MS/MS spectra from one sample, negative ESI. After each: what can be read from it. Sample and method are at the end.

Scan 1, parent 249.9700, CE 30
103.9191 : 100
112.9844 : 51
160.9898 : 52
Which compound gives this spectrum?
Reads as inorganic or metal-containing ion. A better scan would help confirm this. The spectrum may be mixed. Observed at 11.2 min.

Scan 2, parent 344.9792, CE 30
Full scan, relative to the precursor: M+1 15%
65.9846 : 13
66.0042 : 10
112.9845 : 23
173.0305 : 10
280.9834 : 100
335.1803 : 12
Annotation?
Reads as inorganic or metal-containing ion. Observed at 11.3 min.

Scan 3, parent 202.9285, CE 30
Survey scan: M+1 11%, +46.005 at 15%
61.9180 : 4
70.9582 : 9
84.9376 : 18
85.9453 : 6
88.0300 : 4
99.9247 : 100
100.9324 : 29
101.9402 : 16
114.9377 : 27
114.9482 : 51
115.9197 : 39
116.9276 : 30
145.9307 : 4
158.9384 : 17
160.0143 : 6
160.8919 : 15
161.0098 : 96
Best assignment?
Reads as inorganic or metal-containing ion. Observed at 11.3 min.

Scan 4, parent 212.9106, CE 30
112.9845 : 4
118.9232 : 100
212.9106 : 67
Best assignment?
Reads as inorganic or metal-containing ion. Observed at 11.3 min.

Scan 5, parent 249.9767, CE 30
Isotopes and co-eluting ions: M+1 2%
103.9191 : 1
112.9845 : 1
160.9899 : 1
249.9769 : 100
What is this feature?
Reads as inorganic or metal-containing ion. A better scan would help confirm this. Observed at 11.3 min.

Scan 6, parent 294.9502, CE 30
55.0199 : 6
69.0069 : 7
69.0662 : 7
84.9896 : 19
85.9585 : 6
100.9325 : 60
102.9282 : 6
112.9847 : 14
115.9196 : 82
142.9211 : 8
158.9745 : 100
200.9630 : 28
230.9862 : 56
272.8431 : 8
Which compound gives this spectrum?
Reads as inorganic or metal-containing ion. Observed at 11.3 min.

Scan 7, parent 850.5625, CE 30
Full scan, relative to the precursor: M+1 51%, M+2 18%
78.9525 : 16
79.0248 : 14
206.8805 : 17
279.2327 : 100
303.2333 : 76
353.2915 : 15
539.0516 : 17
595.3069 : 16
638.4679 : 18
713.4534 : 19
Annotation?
Probably PC 38:6, C46H80NO8P, as [M+HCOO]-. A better scan would help confirm this. Observed at 11.3 min.
Fragment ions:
  279.2327 = C18H31O2-
  303.2333 = C20H31O2-
  638.4679 = C40H65NO3P-

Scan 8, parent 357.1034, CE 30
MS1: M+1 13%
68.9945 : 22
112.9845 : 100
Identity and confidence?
Best ion formula, uncertain: C12H21O12-. Some main peaks are unassigned, so the spectrum may be mixed. Observed at 11.3 min.

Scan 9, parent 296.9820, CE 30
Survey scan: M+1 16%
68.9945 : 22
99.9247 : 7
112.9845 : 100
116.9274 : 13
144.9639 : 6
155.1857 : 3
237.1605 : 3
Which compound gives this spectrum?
Reads as inorganic or metal-containing ion. Observed at 11.3 min.

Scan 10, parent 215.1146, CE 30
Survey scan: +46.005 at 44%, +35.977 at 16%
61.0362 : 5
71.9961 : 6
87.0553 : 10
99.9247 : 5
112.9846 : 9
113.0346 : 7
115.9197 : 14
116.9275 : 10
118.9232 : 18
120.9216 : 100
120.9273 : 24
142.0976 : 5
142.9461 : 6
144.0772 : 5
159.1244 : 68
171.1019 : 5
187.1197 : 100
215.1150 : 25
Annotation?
Best ion formula, uncertain: C8H15N4O3-. Observed at 11.3 min.

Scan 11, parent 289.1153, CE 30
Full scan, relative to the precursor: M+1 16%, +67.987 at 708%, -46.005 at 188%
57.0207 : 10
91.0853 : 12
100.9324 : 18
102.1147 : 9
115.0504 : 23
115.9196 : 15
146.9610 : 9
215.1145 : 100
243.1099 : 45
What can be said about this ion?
Best ion formula, uncertain: C10H17N4O6-. Class: Carboxylic acids and derivatives. Observed at 11.3 min.
Fragment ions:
  115.0504 = C4H7N2O2-
  215.1145 = C8H15N4O3- loss of C2H2O3
  243.1099 = C9H15N4O4- loss of CH2O2

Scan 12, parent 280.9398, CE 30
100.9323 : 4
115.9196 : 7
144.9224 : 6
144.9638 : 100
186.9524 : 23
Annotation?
Reads as inorganic or metal-containing ion. Observed at 11.3 min.

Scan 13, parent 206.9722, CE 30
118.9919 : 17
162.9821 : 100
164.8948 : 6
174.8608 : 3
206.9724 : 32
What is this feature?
Reads as inorganic or metal-containing ion. Observed at 11.3 min.

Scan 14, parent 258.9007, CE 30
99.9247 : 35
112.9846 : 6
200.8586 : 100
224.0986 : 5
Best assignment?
Reads as inorganic or metal-containing ion. Observed at 11.3 min.

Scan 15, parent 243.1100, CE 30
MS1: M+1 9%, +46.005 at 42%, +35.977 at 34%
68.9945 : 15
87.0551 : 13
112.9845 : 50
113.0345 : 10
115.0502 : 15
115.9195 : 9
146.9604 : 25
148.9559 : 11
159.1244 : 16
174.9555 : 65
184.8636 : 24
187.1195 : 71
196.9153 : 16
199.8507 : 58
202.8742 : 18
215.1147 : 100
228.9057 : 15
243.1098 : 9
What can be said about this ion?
Best ion formula, uncertain: C9H15N4O4-. This ion alone may not settle the call. Some main peaks are unassigned, so the spectrum may be mixed. Observed at 11.3 min.

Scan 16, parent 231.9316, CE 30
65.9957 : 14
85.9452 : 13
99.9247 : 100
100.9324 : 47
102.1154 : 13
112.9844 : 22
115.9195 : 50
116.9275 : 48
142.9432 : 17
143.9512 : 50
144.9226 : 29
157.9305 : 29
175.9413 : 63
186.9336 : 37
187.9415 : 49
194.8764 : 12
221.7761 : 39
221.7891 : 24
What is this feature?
Reads as inorganic or metal-containing ion. Observed at 11.3 min.

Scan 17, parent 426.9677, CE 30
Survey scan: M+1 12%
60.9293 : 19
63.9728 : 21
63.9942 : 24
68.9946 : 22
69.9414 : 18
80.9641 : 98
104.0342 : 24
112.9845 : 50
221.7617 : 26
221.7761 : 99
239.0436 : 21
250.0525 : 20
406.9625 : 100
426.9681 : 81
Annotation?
Reads as inorganic or metal-containing ion. Observed at 11.3 min.

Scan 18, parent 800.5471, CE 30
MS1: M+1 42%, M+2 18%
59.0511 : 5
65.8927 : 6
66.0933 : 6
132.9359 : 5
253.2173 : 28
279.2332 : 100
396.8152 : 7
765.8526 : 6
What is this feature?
Tentatively the lipid PC 34:3 (C42H78NO8P, [M+HCOO]-). Observed at 11.3 min.
Fragment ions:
  59.0511 = C3H7O-
  253.2173 = C16H29O2-
  279.2332 = C18H31O2-

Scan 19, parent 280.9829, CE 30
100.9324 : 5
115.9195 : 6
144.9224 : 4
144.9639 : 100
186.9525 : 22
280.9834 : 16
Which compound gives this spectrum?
Reads as inorganic or metal-containing ion. The spectrum may be mixed. Observed at 11.3 min.

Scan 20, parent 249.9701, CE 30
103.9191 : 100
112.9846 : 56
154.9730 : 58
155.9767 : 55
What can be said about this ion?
Reads as inorganic or metal-containing ion. The spectrum may be mixed. Observed at 11.3 min.

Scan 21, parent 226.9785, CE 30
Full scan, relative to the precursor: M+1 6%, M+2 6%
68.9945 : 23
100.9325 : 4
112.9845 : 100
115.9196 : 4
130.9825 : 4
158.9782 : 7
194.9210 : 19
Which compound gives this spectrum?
Reads as inorganic or metal-containing ion. A better scan would help confirm this. Observed at 11.3 min.

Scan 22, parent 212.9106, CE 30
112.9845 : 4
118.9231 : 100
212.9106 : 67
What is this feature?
Reads as inorganic or metal-containing ion. Observed at 11.3 min.

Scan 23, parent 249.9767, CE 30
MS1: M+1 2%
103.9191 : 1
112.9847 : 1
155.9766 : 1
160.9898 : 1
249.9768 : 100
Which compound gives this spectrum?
Reads as inorganic or metal-containing ion. Observed at 11.4 min.

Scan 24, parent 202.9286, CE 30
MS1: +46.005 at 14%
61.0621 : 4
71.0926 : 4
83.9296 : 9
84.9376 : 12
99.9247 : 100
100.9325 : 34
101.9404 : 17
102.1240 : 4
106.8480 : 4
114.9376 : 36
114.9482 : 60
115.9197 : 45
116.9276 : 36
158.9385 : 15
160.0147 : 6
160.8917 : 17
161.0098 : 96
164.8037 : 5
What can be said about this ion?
Reads as inorganic or metal-containing ion. Observed at 11.4 min.

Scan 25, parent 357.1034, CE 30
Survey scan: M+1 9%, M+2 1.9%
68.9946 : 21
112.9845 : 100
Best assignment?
Best ion formula, uncertain: C11H18N4NaO8-. This ion alone may not settle the call. Observed at 11.4 min.
Fragment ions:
  112.9845 = C2H2NaO4-

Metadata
Acquired on: Thermo Q Exactive HF-X Orbitrap
Method: reversed phase C30, polarity switching
Run type: pooled QC
This injection: material: Blood (plasma); chromatography: Reversed phase; Thermo Accucore C30 (150 x 2.1 mm, 2.6 µm); sample source: Plasma VLDL Fraction; sec fraction: QC Pool
Title: Lipidomics characterization from plasma VLDL fractions isolated from human PNPLA3 wild type and human PNPLA3(I148M) knock in mice.
Accession: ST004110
